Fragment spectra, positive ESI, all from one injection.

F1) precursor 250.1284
strong (>30%): 126.0552 [C6H8NO2+ loss of C4H12O4] 136.0621 138.0552 [C7H8NO2+ loss of C3H12O4]
medium (5-30%): 74.0603 [C3H8NO+ loss of C7H12O5] 84.0445 [C4H6NO+ loss of C6H14O5] 98.0601 [C5H8NO+ loss of C5H12O5] 139.0585 144.0657 [C6H10NO3+ loss of C4H10O3] 168.0656 [C8H10NO3+ loss of C2H10O3] 186.0763 [C8H12NO4+ loss of C2H8O2] 204.0869 [C8H14NO5+ loss of C2H6O]
weak (<5%): 96.0443 [C5H6NO+ loss of C5H14O5] 117.0547 [C5H9O3+ loss of C5H11NO3]
Call: [M+H]+ of C10H19NO6; best candidate, uncertain: CCOC1OC(CO)C(O)C(O)C1NC(C)=O. Class: Organooxygen compounds. Estimated probability 0.64. Retention 23 s.
Ranked candidates for C10H19NO6 [M+H]+: CCOC1OC(CO)C(O)C(O)C1NC(C)=O (0.64); something else (0.36)

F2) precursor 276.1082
strong (>30%): 138.0553 [C7H8NO2+ loss of C4H10O5] 173.1287
medium (5-30%): 70.0654 [C4H8N+] 72.0810 [C4H10N+] 74.0603 [C3H8NO+] 81.0337 [C5H5O+ loss of C6H13NO6] 84.0445 [C4H6NO+ loss of C7H12O6] 84.0809 [C5H10N+ loss of C6H8O7] 85.0285 [C4H5O2+ loss of C7H13NO5] 86.0965 [C5H12N+ loss of C6H6O7] 88.0394 [C3H6NO2+ loss of C8H12O5] 96.0444 [C5H6NO+ loss of C6H12O6] 98.0601 [C5H8NO+ loss of C6H10O6] 126.0552 [C6H8NO2+ loss of C5H10O5] 130.0865 [C6H12NO2+ loss of C5H6O5] 132.0658 [C5H10NO3+ loss of C6H8O4] 139.0586 144.0658 [C6H10NO3+ loss of C5H8O4] 145.0736 168.0656 [C8H10NO3+ loss of C3H8O4] 186.0765 [C8H12NO4+ loss of C3H6O3] 214.1440 230.1387 232.0829 232.1545 242.1386 260.0779 260.1493
Call: Ion C11H18NO7+, likely [M+H]+ of C11H17NO7; structure open. Estimated probability 0.75. Retention 28 s.
Ranked candidates: N-Acetylmuramic Acid, CC(=O)NC1C(O)OC(CO)C(O)C1OC(C)C(=O)O as [M+H-H2O]+ (0.20); CC(O)=NC1C2OCC(O2)C(O)C1OC(C)C(=O)O as [M+H]+ (0.08); something else (0.72)

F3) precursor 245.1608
strong (>30%): 70.0654 [C4H8N+ loss of C6H13N3O3] 86.0965 [C5H12N+ loss of C5H9N3O3] 158.0925 [C6H12N3O2+ loss of C4H9NO] 245.1608 [precursor]
medium (5-30%): 60.0561 72.0810 [C4H10N+ loss of C6H11N3O3] 84.0809 [C5H10N+ loss of C5H11N3O3] 112.0870 [C5H10N3+ loss of C5H11NO3] 113.0710 [C5H9N2O+ loss of C5H12N2O2] 115.0868 [C5H11N2O+ loss of C5H10N2O2] 116.0708 [C5H10NO2+ loss of C5H11N3O] 175.1192 [C6H15N4O2+ loss of C4H6O] 185.1288 [C9H17N2O2+ loss of CH4N2O] 186.1128 [C9H16NO3+ loss of CH5N3] 200.1286 228.1231 228.1344 [C10H18N3O3+ loss of NH3]
weak (<5%): 71.0494 [C4H7O+ loss of C6H14N4O2] 84.0445 [C4H6NO+ loss of C6H15N3O2] 88.0757 [C4H10NO+ loss of C6H11N3O2] 100.0757 [C5H10NO+ loss of C5H11N3O2] 114.1027 [C5H12N3+ loss of C5H9NO3] 118.0864 [C5H12NO2+ loss of C5H9N3O] 130.0977 [C5H12N3O+ loss of C5H9NO2] 131.0580 142.1230 [C8H16NO+ loss of C2H5N3O2] 182.1179 183.1132 [C9H15N2O2+ loss of CH6N2O]
Call: Tentatively C4:0 N-Acyl Arginine, CCCC(=O)NC(CCCNC(=N)N)C(=O)O or a related isomer (C10H20N4O3, [M+H]+). The candidate was generated in silico. Class: Carboxylic acids and derivatives. Estimated probability 0.77. Retention 26 s.
Ranked candidates for C10H20N4O3 [M+H]+: C4:0 N-Acyl Arginine, CCCC(=O)NC(CCCNC(=N)N)C(=O)O (in silico) (0.77); something else (0.23)

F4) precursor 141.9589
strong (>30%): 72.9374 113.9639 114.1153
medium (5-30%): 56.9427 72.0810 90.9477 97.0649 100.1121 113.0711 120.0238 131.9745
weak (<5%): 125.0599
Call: Reads as inorganic or metal-containing ion. Estimated probability 0.80. Retention 29 s.

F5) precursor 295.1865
strong (>30%): 126.0552 [C6H8NO2+ loss of C6H19NO4] 186.0764 204.0869
medium (5-30%): 60.0449 [C2H6NO+] 84.0445 [C4H6NO+] 84.0809 [C5H10N+] 86.0965 [C5H12N+] 120.0810 [C8H10N+ loss of C4H17NO6] 127.0586 136.0760 [C8H10NO+ loss of C4H17NO5] 138.0553 [C7H8NO2+ loss of C5H19NO4] 144.0658 [C6H10NO3+ loss of C6H17NO3] 165.0547 168.0656 182.0815 [C9H12NO3+ loss of C3H15NO3] 205.0904 250.1286 [C10H20NO6+ loss of C2H7N] 276.1443
weak (<5%): 70.0654 [C4H8N+] 96.0444 [C5H6NO+ loss of C7H21NO5] 98.0601 [C5H8NO+ loss of C7H19NO5] 187.0798 258.1334 277.1470
Call: Ion C12H27N2O6+, likely [M+NH4]+ of C12H23NO6; structure open. Class: Organooxygen compounds. Estimated probability 0.91. Retention 28 s.
Ranked candidates for C12H23NO6 [M+NH4]+: CCC(C)OC1OC(CO)C(O)C(O)C1NC(C)=O (0.09); CCCCOC1OC(CO)C(O)C(O)C1NC(C)=O (0.09); tert-Butyl 2-acetamido-2-deoxy-b-glucopyranoside, CC(=O)NC1C(OC(C)(C)C)OC(CO)C(O)C1O (0.09); something else (0.73)

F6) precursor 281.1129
strong (>30%): 120.0809 [C8H10N+ loss of C5H7NO5]
medium (5-30%): 69.0337 [C4H5O+] 70.0654 [C4H8N+] 81.0336 [C5H5O+] 99.0441 [C5H7O2+ loss of C8H10N2O3] 121.0843 136.0621 150.0775 166.0863 [C9H12NO2+ loss of C4H5NO3] 169.0583 192.1021 [C11H14NO2+ loss of C2H3NO3] 238.1072 [C12H16NO4+ loss of HNCO]
weak (<5%): 84.0808 [C5H10N+ loss of C8H7NO5] 167.0563 281.1105 [precursor]
Call: Tentatively H-phe-asp-oh, NC(Cc1ccccc1)C(=O)NC(CC(=O)O)C(=O)O or a related isomer (C13H16N2O5, [M+H]+). Class: Carboxylic acids and derivatives. Estimated probability 0.68. Retention 30 s.
Ranked candidates for C13H16N2O5 [M+H]+: H-phe-asp-oh, NC(Cc1ccccc1)C(=O)NC(CC(=O)O)C(=O)O (0.68); something else (0.32)

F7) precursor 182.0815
strong (>30%): 113.9639 136.0760 [C8H10NO+ loss of CH2O2] 165.0548 [C9H9O3+ loss of NH3]
medium (5-30%): 72.9374 90.9476 119.0494 [C8H7O+ loss of CH5NO2] 123.0442 [C7H7O2+ loss of C2H5NO] 131.9745 137.0793 141.9589 147.0443 [C9H7O2+ loss of H2O + NH3] 159.9692 164.0706 [C9H10NO2+ loss of H2O] 166.0500 [C8H8NO3+ loss of CH4] 167.0439 182.0815 [precursor]
weak (<5%): 83.0605 91.0542 [C7H7+ loss of C2H5NO3]
Call: Ion formula C9H12NO3+; adduct and structure open. Estimated probability 1.00. Retention 28 s.

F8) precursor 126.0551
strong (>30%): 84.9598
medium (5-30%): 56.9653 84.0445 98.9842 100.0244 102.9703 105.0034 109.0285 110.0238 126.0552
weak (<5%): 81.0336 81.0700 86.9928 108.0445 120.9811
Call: Best ion formula, uncertain: C6H8NO2+. This scan alone may not settle the call. Some main peaks are unassigned, so the spectrum may be mixed. Retention 27 s.

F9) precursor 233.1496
strong (>30%): 74.0603 [C3H8NO+ loss of C7H13NO3] 86.0965 [C5H12N+ loss of C5H9NO4] 132.1022 [C6H14NO2+ loss of C4H7NO2]
medium (5-30%): 56.0500 [C3H6N+ loss of C7H15NO4] 101.0710 [C4H9N2O+ loss of C6H12O3] 187.1444 [C9H19N2O2+ loss of CH2O2] 215.1391 [C10H19N2O3+ loss of H2O] 233.1495 [precursor]
Call: Ion C10H21N2O4+, likely [M+H]+ of C10H20N2O4; structure open. Class: Carboxylic acids and derivatives. Estimated probability 0.99. Retention 32 s.
Ranked candidates for C10H20N2O4 [M+H]+: Threonylleucine, CC(C)CC(NC(=O)C(N)C(C)O)C(=O)O (0.30); Thr-Ile, CCC(C)C(NC(=O)C(N)C(C)O)C(=O)O (0.10); something else (0.60)

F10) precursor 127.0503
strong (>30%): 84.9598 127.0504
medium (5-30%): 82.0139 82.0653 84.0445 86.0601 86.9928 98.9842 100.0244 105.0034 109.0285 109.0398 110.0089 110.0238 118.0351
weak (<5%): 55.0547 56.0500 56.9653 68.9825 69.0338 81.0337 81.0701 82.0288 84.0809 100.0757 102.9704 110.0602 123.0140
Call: Ion formula C5H7N2O2+; adduct and structure open. Retention 25 s.

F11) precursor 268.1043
strong (>30%): 136.0621 [C5H6N5+ protonated adenine] 137.0461 [C5H5N4O+ loss of C5H9NO3] 152.0568 [C5H6N5O+ loss of C5H8O3]
medium (5-30%): 86.0965 110.0714 [C5H8N3+ loss of C5H6N2O4] 153.0408 [C5H5N4O2+ loss of C5H9NO2] 268.1039 [precursor]
weak (<5%): 132.1022 150.0550 [C8H8NO2+ loss of C2H6N4O2]
Call: Likely Adenosine, Nc1ncnc2c1ncn2C1OC(CO)C(O)C1O (C10H13N5O4, [M+H]+). Class: Purine nucleosides. Estimated probability 0.77. Retention 21 s.
Ranked candidates for C10H13N5O4 [M+H]+: Adenosine, Nc1ncnc2c1ncn2C1OC(CO)C(O)C1O (0.77); something else (0.23)

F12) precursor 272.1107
strong (>30%): 272.1106 [precursor]
medium (5-30%): 69.0338 [C4H5O+] 70.0654 [C4H8N+] 72.0810 [C4H10N+] 81.0336 [C5H5O+ loss of C5H14NNaO5] 83.0493 [C5H7O+ loss of C5H12NNaO5] 84.0809 [C5H10N+ loss of C5H9NaO6] 86.0965 [C5H12N+ loss of C5H7NaO6] 99.0441 [C5H7O2+ loss of C5H12NNaO4] 109.0285 [C6H5O2+ loss of C4H14NNaO4] 111.0442 [C6H7O2+ loss of C4H12NNaO4] 112.0507 116.0707 [C5H10NO2+ loss of C5H9NaO4] 127.0392 [C6H7O3+ loss of C4H12NNaO3] 127.0868 130.0866 [C6H12NO2+ loss of C4H7NaO4] 140.0822 155.0816 158.0923 179.1181
weak (<5%): 85.0285 [C4H5O2+ loss of C6H14NNaO4] 128.0426 128.0708 [C6H10NO2+ loss of C4H9NaO4] 129.0548 [C6H9O3+ loss of C4H10NNaO3] 129.1024 173.0922 215.1392 255.1336
Call: Best ion formula, uncertain: C10H19NNaO6+. This ion alone may not settle the call. Estimated probability 0.71. Retention 27 s.

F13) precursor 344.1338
strong (>30%): 70.0654 [C4H8N+] 84.0809 [C5H10N+] 129.1024 136.0760 [C8H10NO+] 148.0759 [C9H10NO+ loss of C6H12O7] 165.0547 [C9H9O3+ loss of C6H13NO5] 182.0815 [C9H12NO3+ loss of C6H10O5] 280.1180 [C14H18NO5+ loss of CH2O2 + H2O] 308.1128 [C15H18NO6+ loss of 2 H2O] 326.1233 [C15H20NO7+ loss of H2O]
medium (5-30%): 69.0338 [C4H5O+] 72.0810 [C4H10N+] 86.0965 [C5H12N+] 97.0285 [C5H5O2+] 107.0492 [C7H7O+] 116.0708 [C5H10NO2+] 119.0494 [C8H7O+] 123.0442 [C7H7O2+] 127.0392 [C6H7O3+] 144.0658 [C6H10NO3+] 147.0443 [C9H7O2+ loss of C6H15NO6] 147.0766 169.1337 194.0816 [C10H12NO3+ loss of C5H10O5] 197.1288 260.0917 [C14H14NO4+ loss of CH8O4] 309.1167 327.1268
Call: [M+H]+ of C15H21NO8; probably N-Fructosyl tyrosine, O=C(O)C(Cc1ccc(O)cc1)NCC1(O)OC(CO)C(O)C1O or a near isomer. Class: Carboxylic acids and derivatives. Estimated probability 0.70. Retention 21 s.
Ranked candidates for C15H21NO8 [M+H]+: N-Fructosyl tyrosine, O=C(O)C(Cc1ccc(O)cc1)NCC1(O)OC(CO)C(O)C1O (0.11); N-(1-deoxy-fructopyranos-1-yl)-tyrosine betaine, O=C(O)C(Cc1ccc(O)cc1)NCC1(O)OCC(O)C(O)C1O (0.04); O=C(O)C(Cc1ccc(O)cc1)NC1(CO)OC(CO)C(O)C1O (0.04); something else (0.81)

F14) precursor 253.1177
strong (>30%): 55.0547 [C4H7+ loss of C8H10N2O4] 70.0655 [C4H8N+ loss of C8H9NO4] 101.0598 [C5H9O2+ loss of C7H8N2O2] 120.0810 [C8H10N+ loss of C4H7NO4] 136.0761 [C8H10NO+ loss of C4H7NO3] 152.0707 [C8H10NO2+ loss of C4H7NO2] 182.0816 [C9H12NO3+ loss of C3H5NO] 236.1282 253.1164 [precursor]
medium (5-30%): 72.0810 [C4H10N+ loss of C8H7NO4] 83.0492 [C5H7O+ loss of C7H10N2O3] 84.0809 [C5H10N+ loss of C7H7NO4] 86.0963 [C5H12N+ loss of C7H5NO4] 110.0602 [C6H8NO+ loss of C6H9NO3] 110.0713 121.0844 126.0550 [C6H8NO2+ loss of C6H9NO2] 134.0967 [C9H12N+ loss of C3H5NO4] 149.0599 [C9H9O2+ loss of C3H8N2O2] 153.1024 [C8H13N2O+ loss of C4H4O3] 154.0499 [C7H8NO3+ loss of C5H9NO] 165.0548 [C9H9O3+ loss of C3H8N2O] 178.0865 [C10H12NO2+ loss of C2H5NO2] 209.1650 218.1176 235.1077 [C12H15N2O3+ loss of H2O] 236.0915 [C12H14NO4+ loss of NH3] 236.1031
Call: Ion C12H17N2O4+, likely [M+H]+ of C12H16N2O4; structure open. This scan alone may not settle the call. Estimated probability 0.82. Retention 29 s.
Ranked candidates for C12H16N2O4 [M+H]+: CC(N)C(=O)NC(Cc1ccc(O)cc1)C(=O)O (0.19); H-Beta-Ala-Tyr-OH, NCCC(=O)NC(Cc1ccc(O)cc1)C(=O)O (0.07); something else (0.74)

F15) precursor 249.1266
strong (>30%): 72.0811 [C4H10N+ loss of C6H11NO3S]
medium (5-30%): 55.0547 [C4H7+ loss of C6H14N2O3S] 84.0445 [C4H6NO+ loss of C6H15NO2S] 126.0552 [C6H8NO2+ loss of C4H13NOS] 138.0553 [C7H8NO2+ loss of C3H13NOS] 144.0658 [C6H10NO3+ loss of C4H11NS] 150.0585 [C5H12NO2S+ loss of C5H9NO] 204.0869 222.0439 240.0544 249.1237
weak (<5%): 86.0965 [C5H12N+ loss of C5H9NO3S] 104.0529 [C4H10NS+ loss of C6H11NO3] 178.0542 [C6H12NO3S+ loss of C4H9N] 186.0766
Call: Ion C10H21N2O3S+, likely [M+H]+ of C10H20N2O3S; structure open. Class: Carboxylic acids and derivatives. Estimated probability 0.95. Retention 32 s.
Ranked candidates for C10H20N2O3S [M+H]+: CSCCC(NC(=O)C(N)C(C)C)C(=O)O (0.30); something else (0.70)

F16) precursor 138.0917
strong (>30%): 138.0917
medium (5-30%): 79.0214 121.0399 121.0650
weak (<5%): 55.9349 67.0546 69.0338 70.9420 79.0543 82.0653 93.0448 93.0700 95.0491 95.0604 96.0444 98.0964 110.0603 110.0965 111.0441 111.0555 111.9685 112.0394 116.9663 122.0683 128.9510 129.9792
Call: Best ion formula, uncertain: C8H12NO+. This scan alone may not settle the call. Retention 28 s.

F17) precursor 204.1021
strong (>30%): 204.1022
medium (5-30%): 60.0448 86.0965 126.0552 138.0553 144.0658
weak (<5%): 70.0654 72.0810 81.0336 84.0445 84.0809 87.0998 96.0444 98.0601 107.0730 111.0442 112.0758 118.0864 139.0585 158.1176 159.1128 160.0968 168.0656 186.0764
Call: Best ion formula, uncertain: C12H14NO2+. Retention 24 s.

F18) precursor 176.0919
strong (>30%): 84.0445 [C4H6NO+ loss of C3H8O3] 130.0502 [C5H8NO3+ loss of C2H6O] 130.0865 [C6H12NO2+ loss of CH2O2]
medium (5-30%): 56.0500 [C3H6N+ loss of C4H8O4] 70.0654 [C4H8N+ loss of C3H6O4] 72.0810 [C4H10N+ loss of C3H4O4] 85.0285 [C4H5O2+ loss of C3H9NO2] 102.0550 [C4H8NO2+ loss of C3H6O2] 113.0710 116.0707 [C5H10NO2+ loss of C2H4O2] 118.0864 [C5H12NO2+ loss of C2H2O2] 129.1024 131.0341 [C5H7O4+ loss of C2H7N] 158.0812 [C7H12NO3+ loss of H2O] 159.0764 176.0919 [precursor]
weak (<5%): 85.0478 159.0655 [C7H11O4+ loss of NH3]
Call: Likely Poly(gamma-ethyl L-glutamate), CCOC(=O)CCC(N)C(=O)O (C7H13NO4, [M+H]+). Class: Carboxylic acids and derivatives. Estimated probability 0.73. Retention 22 s.
Ranked candidates for C7H13NO4 [M+H]+: Poly(gamma-ethyl L-glutamate), CCOC(=O)CCC(N)C(=O)O (0.73); something else (0.27)

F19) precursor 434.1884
strong (>30%): 72.0810 [C4H10N+] 169.0972 [C8H13N2O2+] 201.0696 434.1889 [precursor]
medium (5-30%): 70.0654 [C4H8N+] 74.0604 [C3H8NO+] 84.0447 [C4H6NO+] 84.0808 [C5H10N+] 86.0965 [C5H12N+] 112.0395 [C5H6NO2+] 112.1121 [C7H14N+] 116.0707 [C5H10NO2+] 127.0868 [C6H11N2O+] 129.1026 [C6H13N2O+] 132.1021 [C6H14NO2+] 151.0866 [C8H11N2O+] 159.0588 [C6H11N2OS+] 183.1131 [C9H15N2O2+] 217.0816 [C6H11N5O4+•] 235.0573 240.1707 [C12H22N3O2+ loss of C5H10N2O2S2] 257.1967 [C12H25N4O2+ loss of C5H7NO2S2] 272.1433 [C12H22N3O2S+ loss of C5H10N2O2S] 306.1306 [C12H24N3O2S2+ loss of C5H8N2O2] 323.1567 [C12H27N4O2S2+ loss of C5H5NO2] 374.1679 [C15H28N5O2S2+ loss of C2H4O2] 392.1787 [C15H30N5O3S2+ loss of C2H2O] 416.1784 [C17H30N5O3S2+ loss of H2O]
Call: Ion C17H32N5O4S2+, likely [M+H]+ of C17H31N5O4S2; structure open. Class: Carboxylic acids and derivatives. Estimated probability 0.84. Retention 24 s.
